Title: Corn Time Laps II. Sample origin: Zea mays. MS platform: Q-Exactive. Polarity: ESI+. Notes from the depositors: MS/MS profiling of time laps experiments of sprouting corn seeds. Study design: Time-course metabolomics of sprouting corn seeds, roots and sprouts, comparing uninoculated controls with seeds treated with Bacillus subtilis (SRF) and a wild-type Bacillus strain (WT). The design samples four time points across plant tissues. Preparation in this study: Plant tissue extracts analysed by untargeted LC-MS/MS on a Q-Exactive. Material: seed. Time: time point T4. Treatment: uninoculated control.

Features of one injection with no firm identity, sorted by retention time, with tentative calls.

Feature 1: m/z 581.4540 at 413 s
301.214:46[C18H30NaO2+] 303.229:20[C18H32NaO2+] 563.519:6 581.454:100[C36H62NaO4+ (precursor)]
Annotation: Tentative composition C36H62NaO4+.

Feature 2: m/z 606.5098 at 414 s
79.054:5[C6H7+] 81.070:13[C6H9+] 93.070:11[C7H9+] 95.049:4[C6H7O+] 95.086:9[C7H11+] 97.101:4 99.081:4[C6H11O+] 107.086:8[C8H11+] 109.101:7[C8H13+] 119.085:5[C9H11+] 121.101:15[C9H13+] 133.101:5[C10H13+] 135.117:7[C10H15+] 137.096:6[C9H13O+] 139.112:8[C9H15O+] 147.117:5[C11H15+] 149.133:5[C11H17+] 151.112:7[C10H15O+] 217.144:8[C11H21O4+] 221.154:5[C14H21O2+] 277.216:100[C18H29O2+] 309.242:59[C19H33O3+]
Annotation: Likely formula C37H64O5 ([M+NH4]+, ion C37H68NO5+).

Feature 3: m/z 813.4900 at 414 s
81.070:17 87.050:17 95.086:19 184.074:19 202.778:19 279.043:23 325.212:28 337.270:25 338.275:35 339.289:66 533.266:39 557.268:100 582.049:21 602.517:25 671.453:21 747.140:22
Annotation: Small ions: 95.086 C7H11+, 81.070 C6H9+.

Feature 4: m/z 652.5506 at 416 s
79.054:7[C6H7+] 81.070:45[C6H9+] 83.086:19[C6H11+] 93.070:20[C7H9+] 95.085:45[C7H11+] 97.101:20[C7H13+] 107.085:18[C8H11+] 109.101:31[C8H13+] 119.086:7[C9H11+] 121.101:19[C9H13+] 123.117:17[C9H15+] 135.117:14[C10H15+] 137.132:6[C10H17+] 161.133:7[C12H17+] 213.149:13[C12H21O3+] 245.226:13[C18H29+] 263.237:12[C18H31O+] 337.273:100[C21H37O3+] 339.290:17[C21H39O3+] 355.284:16[C21H39O4+] 599.503:15[C39H67O4+ (2 H2O + NH3 lost)] 617.513:26[C39H69O5+ (H2O + NH3 lost)]
Annotation: Tentative composition C39H74NO6+.

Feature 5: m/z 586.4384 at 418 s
226.099:2 250.062:4 282.161:3 306.125:17[C16H21NO3P+] 324.209:1 342.219:1 362.188:30[C20H29NO3P+] 418.251:45[C24H37NO3P+ (C12H24 lost)] 474.313:100[C28H45NO3P+ (C8H16 lost)] 530.376:45[C32H53NO3P+ (C4H8 lost)] 586.438:17[C36H61NO3P+ (precursor)]
Annotation: Likely formula C36H60NO3P ([M+H]+, ion C36H61NO3P+).
Possible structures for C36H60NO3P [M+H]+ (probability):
  0.11 CCCCN(CCCC)P(=O)(Oc1ccc(C(C)(C)C)cc1C(C)(C)C)Oc1ccc(C(C)(C)C)cc1C(C)(C)C (in silico)
  0.03 CC(C)(C)c1cc(C(C)(C)C)c(OP(N)(=O)Oc2c(C(C)(C)C)cc(C(C)(C)C)cc2C(C)(C)C)c(C(C)(C)C)c1 (in silico)
  0.86 none of these

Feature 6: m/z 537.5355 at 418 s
254.248:2 281.295:32[C18H37N2+] 282.279:100[C18H36NO+] 299.305:23[C18H39N2O+] 310.310:1 537.535:7[C34H69N2O2+ (precursor)]
Annotation: Likely N-[2-(hexadecanoylamino)ethyl]hexadecanamide, CCCCCCCCCCCCCCCC(=O)NCCNC(=O)CCCCCCCCCCCCCCC or a close isomer (C34H68N2O2, [M+H]+). Class: Fatty Acyls.
Possible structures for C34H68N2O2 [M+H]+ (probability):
  0.73 N-[2-(hexadecanoylamino)ethyl]hexadecanamide, CCCCCCCCCCCCCCCC(=O)NCCNC(=O)CCCCCCCCCCCCCCC
  0.04 2-hexyl-N-[2-(2-hexyldecanoylamino)ethyl]decanamide, CCCCCCCCC(CCCCCC)C(=O)NCCNC(=O)C(CCCCCC)CCCCCCCC
  0.23 none of these

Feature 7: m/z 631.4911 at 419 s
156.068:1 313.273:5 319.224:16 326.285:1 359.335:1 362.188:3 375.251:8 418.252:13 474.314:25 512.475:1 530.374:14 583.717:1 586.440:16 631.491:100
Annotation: Tentative composition C37H68NaO6+.

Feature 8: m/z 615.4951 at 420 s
106.862:1 335.255:14[C19H36NaO3+] 357.152:1 615.495:100[C37H68NaO5+ (precursor)]
Annotation: Tentative composition C37H68NaO5+.

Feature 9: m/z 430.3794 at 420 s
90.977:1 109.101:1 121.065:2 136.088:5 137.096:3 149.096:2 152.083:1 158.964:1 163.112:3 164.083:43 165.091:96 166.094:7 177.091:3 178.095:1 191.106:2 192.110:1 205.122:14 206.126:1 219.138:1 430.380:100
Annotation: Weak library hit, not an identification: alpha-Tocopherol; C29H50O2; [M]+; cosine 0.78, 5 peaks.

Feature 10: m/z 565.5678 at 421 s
265.271:2 266.276:1 281.295:27[C18H37N2+] 282.279:100[C18H36NO+] 299.305:17[C18H39N2O+] 309.326:30[C20H41N2+] 310.310:94[C20H40NO+] 327.337:19[C20H43N2O+] 565.567:13[C36H73N2O2+ (precursor)]
Annotation: Likely N-[2-(hexadecanoylamino)ethyl]octadecanamide, CCCCCCCCCCCCCCCCCC(=O)NCCNC(=O)CCCCCCCCCCCCCCC or a close isomer (C36H72N2O2, [M+H]+).
Possible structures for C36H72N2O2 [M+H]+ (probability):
  0.73 N-[2-(hexadecanoylamino)ethyl]octadecanamide, CCCCCCCCCCCCCCCCCC(=O)NCCNC(=O)CCCCCCCCCCCCCCC
  0.27 none of these

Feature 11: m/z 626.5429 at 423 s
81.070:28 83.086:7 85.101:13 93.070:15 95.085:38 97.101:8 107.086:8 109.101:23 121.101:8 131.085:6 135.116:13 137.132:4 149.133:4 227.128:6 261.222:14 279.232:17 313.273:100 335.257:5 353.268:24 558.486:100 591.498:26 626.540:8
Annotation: Small ions: 135.116 C10H15+, 131.085 C10H11+, 121.101 C9H13+, 109.101 C8H13+, 107.086 C8H11+, 97.101 C7H13+, 95.085 C7H11+, 93.070 C7H9+, 85.101 C6H13+, 83.086 C6H11+, 81.070 C6H9+.

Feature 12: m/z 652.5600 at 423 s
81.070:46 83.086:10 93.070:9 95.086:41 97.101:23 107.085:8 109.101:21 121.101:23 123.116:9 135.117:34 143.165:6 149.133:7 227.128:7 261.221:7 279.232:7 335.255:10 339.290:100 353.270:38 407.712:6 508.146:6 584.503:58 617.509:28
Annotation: Small ions: 149.133 C11H17+, 135.117 C10H15+, 123.116 C9H15+, 121.101 C9H13+, 109.101 C8H13+, 107.085 C8H11+, 97.101 C7H13+, 95.086 C7H11+, 93.070 C7H9+, 83.086 C6H11+, 81.070 C6H9+.

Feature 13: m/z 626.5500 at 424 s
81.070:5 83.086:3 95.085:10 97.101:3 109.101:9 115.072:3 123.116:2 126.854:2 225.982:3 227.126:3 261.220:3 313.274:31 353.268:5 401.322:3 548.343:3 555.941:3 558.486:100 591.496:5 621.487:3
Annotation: Neutral losses: C5H8 to 558.486. Small ions: 109.101 C8H13+, 95.085 C7H11+.

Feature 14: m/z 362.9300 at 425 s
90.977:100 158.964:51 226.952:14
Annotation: Likely salt cluster ion: C2H9O10SNa6+.

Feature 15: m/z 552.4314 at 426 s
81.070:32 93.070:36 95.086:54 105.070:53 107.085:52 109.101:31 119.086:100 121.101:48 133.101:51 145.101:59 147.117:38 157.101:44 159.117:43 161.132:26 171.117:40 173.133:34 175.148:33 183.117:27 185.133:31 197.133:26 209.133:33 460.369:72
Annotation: Small ions: 173.133 C13H17+, 171.117 C13H15+, 161.132 C12H17+, 159.117 C12H15+, 157.101 C12H13+, 147.117 C11H15+, 145.101 C11H13+, 133.101 C10H13+, 121.101 C9H13+, 119.086 C9H11+, 109.101 C8H13+, 107.085 C8H11+, 105.070 C8H9+, 95.086 C7H11+, 93.070 C7H9+, 81.070 C6H9+.

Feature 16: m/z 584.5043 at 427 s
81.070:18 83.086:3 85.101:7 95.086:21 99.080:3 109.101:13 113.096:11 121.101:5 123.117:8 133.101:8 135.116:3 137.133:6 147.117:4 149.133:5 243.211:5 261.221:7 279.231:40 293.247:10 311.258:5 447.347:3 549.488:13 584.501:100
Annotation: Tentative formulas, best first: C38H66NO3+, score 0.73. If C38H66NO3+: main product ions: 311.258 C19H35O3+, 293.247 C19H33O2+, 279.231 C18H31O2+, 261.221 C18H29O+, 243.211 C18H27+, 149.133 C11H17+, 147.117 C11H15+, 137.133 C10H17+, 135.116 C10H15+, 133.101 C10H13+, 123.117 C9H15+, 121.101 C9H13+, 113.096 C7H13O+, 109.101 C8H13+, 99.080 C6H11O+, 95.086 C7H11+, 85.101 C6H13+, 83.086 C6H11+, 81.070 C6H9+.

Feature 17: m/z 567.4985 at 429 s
81.070:94[C6H9+] 85.101:26[C6H13+] 93.070:17[C7H9+] 95.086:100[C7H11+] 99.080:23[C6H11O+] 107.085:16[C8H11+] 109.101:49[C8H13+] 113.096:34[C7H13O+] 121.101:22[C9H13+] 123.117:27[C9H15+] 133.101:19[C10H13+] 135.117:14[C10H15+] 137.133:18[C10H17+] 147.117:20[C11H15+] 149.133:21[C11H17+] 161.133:13[C12H17+] 173.132:17[C13H17+] 243.210:21[C18H27+] 261.221:25[C18H29O+] 279.232:87[C18H31O2+] 293.247:20[C19H33O2+] 447.349:12
Annotation: Tentative composition C35H67O5+.

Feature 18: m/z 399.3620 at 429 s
79.054:4[C6H7+] 81.070:7[C6H9+] 83.049:5[C5H7O+] 83.086:5[C6H11+] 95.085:7[C7H11+] 97.065:85[C6H9O+] 109.065:87[C7H9O+] 109.101:5[C8H13+] 119.085:2 121.101:2 123.081:9[C8H11O+] 123.117:2 133.101:2 145.101:4[C11H13+] 149.133:3 173.132:4[C13H17+] 175.148:2 199.073:8 241.195:3 255.210:3 381.351:10[C28H45+ (H2O lost)] 399.362:100[C28H47O+ (precursor)]
Annotation: Tentatively campest-4-en-3-one, CC(C)C(C)CCC(C)C1CCC2C3CCC4=CC(=O)CCC4(C)C3CCC12C (C28H46O, [M+H]+).
Possible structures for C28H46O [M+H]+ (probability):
  0.70 campest-4-en-3-one, CC(C)C(C)CCC(C)C1CCC2C3CCC4=CC(=O)CCC4(C)C3CCC12C
  0.03 CCC(C)CCCC(C)C1CCC2C3CCC4=CC(=O)CCC4(C)C3CCC12C
  0.27 none of these

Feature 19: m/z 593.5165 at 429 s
81.070:67[C6H9+] 83.086:15[C6H11+] 85.101:19[C6H13+] 93.070:15[C7H9+] 95.086:84[C7H11+] 99.080:21[C6H11O+] 107.086:18[C8H11+] 109.101:32[C8H13+] 113.096:22[C7H13O+] 121.101:18[C9H13+] 123.117:26[C9H15+] 133.101:18[C10H13+] 135.117:12[C10H15+] 137.132:15[C10H17+] 147.117:21[C11H15+] 149.133:18[C11H17+] 173.132:15[C13H17+] 243.210:19[C18H27+] 261.221:25[C18H29O+] 279.232:100[C18H31O2+] 293.247:22[C19H33O2+] 310.310:16
Annotation: Likely formula C37H68O5 ([M+H]+, ion C37H69O5+). Class: Fatty Acyls.

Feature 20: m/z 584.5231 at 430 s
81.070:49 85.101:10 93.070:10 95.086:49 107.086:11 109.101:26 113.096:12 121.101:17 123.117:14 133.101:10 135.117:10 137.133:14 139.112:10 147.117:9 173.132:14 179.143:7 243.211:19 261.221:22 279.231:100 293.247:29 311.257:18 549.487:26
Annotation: Neutral losses: H2O + NH3 to 549.487. Tentative formulas, best first: C35H70NO5+, score 0.80. Top candidate: [M+NH4]+ of C35H66O5. If C35H70NO5+: peaks explained: 549.487 C35H65O4+, 311.257 C19H35O3+, 293.247 C19H33O2+, 279.231 C18H31O2+, 261.221 C18H29O+, 243.211 C18H27+, 179.143 C12H19O+, 173.132 C13H17+, 147.117 C11H15+, 139.112 C9H15O+, 137.133 C10H17+, 135.117 C10H15+, 133.101 C10H13+, 123.117 C9H15+, 121.101 C9H13+, 113.096 C7H13O+, 109.101 C8H13+, 107.086 C8H11+, 95.086 C7H11+, 93.070 C7H9+, 85.101 C6H13+, 81.070 C6H9+.

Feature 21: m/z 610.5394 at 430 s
81.070:50[C6H9+] 95.086:56[C7H11+] 109.101:36[C8H13+] 113.096:19[C7H13O+] 121.101:17[C9H13+] 123.117:18[C9H15+] 133.101:13[C10H13+] 137.133:15[C10H17+] 149.133:16[C11H17+] 243.211:17[C18H27+] 261.221:23[C18H29O+] 279.232:100[C18H31O2+] 281.294:17 282.278:44[C18H36NO+] 293.248:28[C19H33O2+] 299.306:14 309.325:16 310.310:43[C20H40NO+] 311.257:17[C19H35O3+] 327.337:13 565.567:17 575.508:25
Annotation: Tentative composition C37H72NO5+. This scan alone may not settle the call.

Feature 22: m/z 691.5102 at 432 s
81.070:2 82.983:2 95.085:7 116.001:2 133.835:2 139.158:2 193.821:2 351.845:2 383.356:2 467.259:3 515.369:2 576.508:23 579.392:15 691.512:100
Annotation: Tentative composition C37H73NO8P+. The selected precursor is its M+1 isotope peak.
